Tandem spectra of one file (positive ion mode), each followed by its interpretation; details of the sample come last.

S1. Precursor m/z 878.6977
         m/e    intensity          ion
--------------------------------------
    184.0369          999 C4H11NO5P+
    592.5221           52
    694.6260           29
    695.7115           33
    817.7661           48
    818.6535          489 C50H91O6P+•
    819.6353          193
    820.7115           52
    860.5938           10
Interpretation: Tentatively the lipid PC O-44:5 (C52H96NO7P, [M+H]+). A better scan would help confirm this. It comes off at 23.8 min.

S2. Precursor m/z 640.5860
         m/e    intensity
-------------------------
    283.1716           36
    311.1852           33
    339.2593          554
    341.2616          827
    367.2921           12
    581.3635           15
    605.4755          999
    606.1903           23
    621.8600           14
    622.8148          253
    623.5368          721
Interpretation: The ion is C39H78NO5+. A better scan would help confirm this. Some main peaks are unassigned, so the spectrum may be mixed. It comes off at 24.1 min.

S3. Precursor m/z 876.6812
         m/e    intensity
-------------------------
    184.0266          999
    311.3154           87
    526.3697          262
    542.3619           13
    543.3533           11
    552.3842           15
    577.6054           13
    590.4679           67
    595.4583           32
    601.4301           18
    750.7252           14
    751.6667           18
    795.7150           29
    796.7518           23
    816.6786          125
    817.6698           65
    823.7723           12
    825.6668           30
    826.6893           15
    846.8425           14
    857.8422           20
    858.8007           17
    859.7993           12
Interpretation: Tentative composition C52H95NO7P+. A better scan would help confirm this. It comes off at 23.6 min.

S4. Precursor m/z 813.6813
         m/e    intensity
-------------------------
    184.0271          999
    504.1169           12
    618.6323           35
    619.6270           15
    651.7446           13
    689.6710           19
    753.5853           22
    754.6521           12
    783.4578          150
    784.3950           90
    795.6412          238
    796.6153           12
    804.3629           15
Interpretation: Tentative composition C47H94N2O6P+. A better scan would help confirm this. It comes off at 23.6 min.

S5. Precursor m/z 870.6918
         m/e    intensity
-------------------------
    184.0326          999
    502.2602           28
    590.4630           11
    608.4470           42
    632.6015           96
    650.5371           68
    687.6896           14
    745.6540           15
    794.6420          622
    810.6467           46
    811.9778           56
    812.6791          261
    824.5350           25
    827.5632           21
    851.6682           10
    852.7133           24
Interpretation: The ion is C50H97NO8P+. A better scan would help confirm this. It comes off at 24.2 min.

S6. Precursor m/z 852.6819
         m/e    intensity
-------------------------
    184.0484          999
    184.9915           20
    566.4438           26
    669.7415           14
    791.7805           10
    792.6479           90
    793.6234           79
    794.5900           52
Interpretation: The ion is C50H95NO7P+. Class: Glycerophospholipids. A better scan would help confirm this. It comes off at 23.7 min.

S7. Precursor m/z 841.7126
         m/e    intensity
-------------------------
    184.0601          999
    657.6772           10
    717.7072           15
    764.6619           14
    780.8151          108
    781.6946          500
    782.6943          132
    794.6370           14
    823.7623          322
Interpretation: Tentative composition C49H98N2O6P+. A better scan would help confirm this. It comes off at 24.2 min.

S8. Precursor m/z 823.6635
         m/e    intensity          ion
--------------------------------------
    146.9819          146 C2H5NaO4P+
    600.6085           26
    618.6191           26
    619.6218           10
    640.6011          999
    641.6043          379
    764.5938          440 C43H84NNaO6P+
    765.5966          182
    823.6682           34 C46H93N2NaO6P+ (precursor)
Interpretation: Ion C46H93N2NaO6P+, likely [M+Na]+ of C46H93N2O6P; structure open. Class: Sphingolipids. It comes off at 23.5 min.

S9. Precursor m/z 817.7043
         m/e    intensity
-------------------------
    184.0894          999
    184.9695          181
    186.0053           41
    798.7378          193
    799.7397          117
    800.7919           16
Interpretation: Tentative composition C47H96N2O6P+. What was isolated is the M+2 isotope of that ion. It comes off at 24.0 min.

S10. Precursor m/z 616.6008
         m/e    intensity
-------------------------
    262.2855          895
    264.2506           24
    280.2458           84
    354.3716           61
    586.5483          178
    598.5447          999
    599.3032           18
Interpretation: The ion is C41H78NO2+. A better scan would help confirm this. Some main peaks are unassigned, so the spectrum may be mixed. It comes off at 24.0 min.

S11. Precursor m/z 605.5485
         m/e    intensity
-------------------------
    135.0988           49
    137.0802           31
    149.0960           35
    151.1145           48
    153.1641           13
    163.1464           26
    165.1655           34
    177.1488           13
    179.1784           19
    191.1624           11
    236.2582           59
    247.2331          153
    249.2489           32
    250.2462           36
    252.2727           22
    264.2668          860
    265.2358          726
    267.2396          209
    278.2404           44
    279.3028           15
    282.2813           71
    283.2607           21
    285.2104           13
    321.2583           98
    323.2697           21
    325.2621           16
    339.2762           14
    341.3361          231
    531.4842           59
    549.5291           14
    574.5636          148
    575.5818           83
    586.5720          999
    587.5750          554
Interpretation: Tentative composition C39H73O4+. A better scan would help confirm this. Some main peaks are unassigned, so the spectrum may be mixed. It comes off at 24.1 min.

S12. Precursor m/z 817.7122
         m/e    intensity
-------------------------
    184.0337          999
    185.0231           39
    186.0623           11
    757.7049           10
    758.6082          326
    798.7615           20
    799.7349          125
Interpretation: Tentative composition C47H98N2O6P+. A better scan would help confirm this. Some main peaks are unassigned, so the spectrum may be mixed. It comes off at 24.4 min.

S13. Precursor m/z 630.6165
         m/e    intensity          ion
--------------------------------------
    262.2801          791
    262.9168           22
    264.2848           65
    280.2975           69
    368.4041           59
    600.6190          173
    612.6057          999  C42H78NO+
    613.2687           22
Interpretation: Ion C42H80NO2+, likely [M+H-H2O]+ of C42H81NO3; structure open. A better scan would help confirm this. It comes off at 24.4 min.

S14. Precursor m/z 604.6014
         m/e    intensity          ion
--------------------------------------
    236.2961          216
    264.3191          694
    282.2770           58
    340.3898           40
    368.4130           17
    574.5927          180  C39H76NO+
    586.5933          999  C40H76NO+
    587.4000           16
Interpretation: Tentative composition C40H78NO2+. A better scan would help confirm this. It comes off at 24.3 min.

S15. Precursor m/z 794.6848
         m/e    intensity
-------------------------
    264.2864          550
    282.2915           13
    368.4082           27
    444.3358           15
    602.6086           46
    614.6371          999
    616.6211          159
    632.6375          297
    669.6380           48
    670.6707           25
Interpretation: The ion is C48H92NO7+. A better scan would help confirm this. It comes off at 24.3 min.

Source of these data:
Organism or sample type: Homo sapiens
Sample: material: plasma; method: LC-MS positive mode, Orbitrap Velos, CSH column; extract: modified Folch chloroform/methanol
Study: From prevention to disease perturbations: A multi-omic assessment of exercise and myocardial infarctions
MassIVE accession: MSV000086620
